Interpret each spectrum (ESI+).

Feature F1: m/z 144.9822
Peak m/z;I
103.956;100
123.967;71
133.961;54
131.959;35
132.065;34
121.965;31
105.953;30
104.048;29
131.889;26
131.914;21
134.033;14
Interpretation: Likely inorganic or metal-containing ion. Elutes at 515 s.

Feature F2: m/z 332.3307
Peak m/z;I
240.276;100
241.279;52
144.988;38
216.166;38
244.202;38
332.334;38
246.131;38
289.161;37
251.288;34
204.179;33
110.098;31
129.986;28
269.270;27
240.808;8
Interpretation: Ion formula probably C23H42N+. This scan alone may not settle the call. Some main peaks are unassigned, so the spectrum may be mixed. Elutes at 543 s.

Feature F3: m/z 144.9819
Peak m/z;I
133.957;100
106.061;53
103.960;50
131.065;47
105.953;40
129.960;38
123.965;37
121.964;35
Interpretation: Ion formula probably C5H2N2NaS+. This scan alone may not settle the call. Some main peaks are unassigned, so the spectrum may be mixed. Elutes at 554 s.

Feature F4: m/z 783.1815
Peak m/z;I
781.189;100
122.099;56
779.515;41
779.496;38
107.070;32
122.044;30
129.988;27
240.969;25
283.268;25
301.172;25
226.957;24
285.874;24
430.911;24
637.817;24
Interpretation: By mass alone: 122.099 C8H12N+, 107.070 C4H11O3+. Elutes at 531 s.

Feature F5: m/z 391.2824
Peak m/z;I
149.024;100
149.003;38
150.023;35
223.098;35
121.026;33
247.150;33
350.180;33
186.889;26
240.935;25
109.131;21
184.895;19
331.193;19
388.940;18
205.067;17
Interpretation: Likely formula C24H38O4 ([M+H]+, ion C24H39O4+). Some main peaks are unassigned, so the spectrum may be mixed. Elutes at 490 s.

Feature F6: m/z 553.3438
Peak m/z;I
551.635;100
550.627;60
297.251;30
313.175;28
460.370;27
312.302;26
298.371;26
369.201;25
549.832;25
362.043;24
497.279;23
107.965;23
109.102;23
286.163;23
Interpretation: Precursor loses C4H8 to 497.279. By mass alone: 109.102 C8H13+. Elutes at 531 s.

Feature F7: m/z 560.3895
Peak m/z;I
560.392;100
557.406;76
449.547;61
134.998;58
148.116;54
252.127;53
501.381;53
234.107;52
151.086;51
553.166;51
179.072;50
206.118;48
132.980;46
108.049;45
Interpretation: Ion formula probably C31H55NNaO6+. This scan alone may not settle the call. Some main peaks are unassigned, so the spectrum may be mixed. Elutes at 483 s.

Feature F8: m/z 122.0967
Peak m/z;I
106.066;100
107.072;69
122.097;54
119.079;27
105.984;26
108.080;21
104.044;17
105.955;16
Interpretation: Likely formula C8H11N ([M+H]+, ion C8H12N+). Elutes at 534 s.
Structure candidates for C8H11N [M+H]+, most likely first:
- N,N-Dimethylaniline, CN(C)c1ccccc1, p=34%
- 5-Ethyl-2-methylpyridine, CCc1ccc(C)nc1, p=3%
- 2-propan-2-ylpyridine, CC(C)c1ccccn1, p=3%
- none of these, p=60%

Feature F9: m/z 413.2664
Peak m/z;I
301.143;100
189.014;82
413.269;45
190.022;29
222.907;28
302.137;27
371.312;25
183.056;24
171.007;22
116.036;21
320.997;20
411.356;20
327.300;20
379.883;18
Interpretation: [M+Na]+ of C24H38O4; a weak lead is Diisooctyl phthalate, CC(C)CCCCCOC(=O)c1ccccc1C(=O)OCCCCCC(C)C or something close to it. Elutes at 485 s.

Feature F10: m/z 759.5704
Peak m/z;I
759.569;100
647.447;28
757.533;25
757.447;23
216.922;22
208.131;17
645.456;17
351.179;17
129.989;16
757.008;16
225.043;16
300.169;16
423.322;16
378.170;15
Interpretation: Ion formula probably C44H80NaO8+. This scan alone may not settle the call. Elutes at 497 s.

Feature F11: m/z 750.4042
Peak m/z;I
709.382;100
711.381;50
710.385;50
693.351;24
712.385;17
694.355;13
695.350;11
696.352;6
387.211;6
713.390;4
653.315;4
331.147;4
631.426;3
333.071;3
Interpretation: Tentative formulas, best first: C39H60NO13+ 0.12. Elutes at 525 s.

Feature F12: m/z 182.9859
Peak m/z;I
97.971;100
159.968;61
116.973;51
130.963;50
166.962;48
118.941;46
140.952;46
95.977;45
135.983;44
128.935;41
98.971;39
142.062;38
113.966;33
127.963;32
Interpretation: Likely inorganic or metal-containing ion. This scan alone may not settle the call. Elutes at 575 s.

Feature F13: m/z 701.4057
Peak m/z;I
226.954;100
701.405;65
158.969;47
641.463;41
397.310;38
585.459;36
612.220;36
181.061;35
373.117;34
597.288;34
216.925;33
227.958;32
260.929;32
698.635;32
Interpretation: Ion formula probably C42H63KO4P+. This ion alone may not settle the call. Elutes at 504 s.

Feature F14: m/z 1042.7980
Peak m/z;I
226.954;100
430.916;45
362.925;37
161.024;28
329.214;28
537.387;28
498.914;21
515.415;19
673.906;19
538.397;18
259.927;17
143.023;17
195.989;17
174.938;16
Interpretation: Ion formula probably C64H109NNaO8+. This ion alone may not settle the call. Some main peaks are unassigned, so the spectrum may be mixed. Elutes at 549 s.

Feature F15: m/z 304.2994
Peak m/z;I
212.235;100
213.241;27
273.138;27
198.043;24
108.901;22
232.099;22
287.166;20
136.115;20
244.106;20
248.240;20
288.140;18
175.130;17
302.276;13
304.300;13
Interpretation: Precursor loses C4H8 to 248.240. Ion formula probably C21H38N+. Some main peaks are unassigned, so the spectrum may be mixed. Elutes at 525 s.

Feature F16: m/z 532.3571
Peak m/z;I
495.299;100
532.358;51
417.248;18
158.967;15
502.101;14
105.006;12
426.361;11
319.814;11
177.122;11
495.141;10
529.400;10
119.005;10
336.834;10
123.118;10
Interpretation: By mass alone: 123.118 C9H15+. Elutes at 486 s.

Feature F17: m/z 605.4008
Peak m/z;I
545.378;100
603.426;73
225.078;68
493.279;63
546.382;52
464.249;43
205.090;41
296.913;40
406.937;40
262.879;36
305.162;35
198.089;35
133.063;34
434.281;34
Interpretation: Precursor loses C2H4O2 to 545.378. Ion formula probably C33H58NaO8+. This scan alone may not settle the call. Elutes at 511 s.

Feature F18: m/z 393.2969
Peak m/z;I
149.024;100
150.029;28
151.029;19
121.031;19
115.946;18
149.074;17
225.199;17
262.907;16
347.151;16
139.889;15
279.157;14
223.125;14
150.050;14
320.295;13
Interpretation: Ion formula probably C22H42NaO4+. This scan alone may not settle the call. Some main peaks are unassigned, so the spectrum may be mixed. Elutes at 487 s.

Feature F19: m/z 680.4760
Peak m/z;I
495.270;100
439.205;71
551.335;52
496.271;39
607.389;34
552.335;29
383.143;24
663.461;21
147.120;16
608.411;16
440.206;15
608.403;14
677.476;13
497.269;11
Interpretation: [M+NH4]+ of C42H63O4P; a weak lead is Tris(2,4-di-tert-butylphenyl)phosphate, CC(C)(C)c1ccc(OP(=O)(Oc2ccc(C(C)(C)C)cc2C(C)(C)C)Oc2ccc(C(C)(C)C)cc2C(C)(C)C)c(C(C)(C)C)c1 or something close to it. Elutes at 501 s.
Structure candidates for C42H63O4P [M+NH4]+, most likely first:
- Tris(2,4-di-tert-butylphenyl)phosphate, CC(C)(C)c1ccc(OP(=O)(Oc2ccc(C(C)(C)C)cc2C(C)(C)C)Oc2ccc(C(C)(C)C)cc2C(C)(C)C)c(C(C)(C)C)c1, p=43%
- none of these, p=57%

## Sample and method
Mass spectrometer: maXis
Study design: Spectral library of NIH Natural Product Library compounds, each acquired as a single pure compound at 10 µM in methanol by LC-MS/MS. There is no biological comparison; the runs serve as reference spectra.
Sample metadata: run type: standard; method: Bruker maXis qTOF, positive ESI, C18 reversed phase LC-MS/MS; material: natural product library compound MLS001049035
Title: NIH Natural Products Library
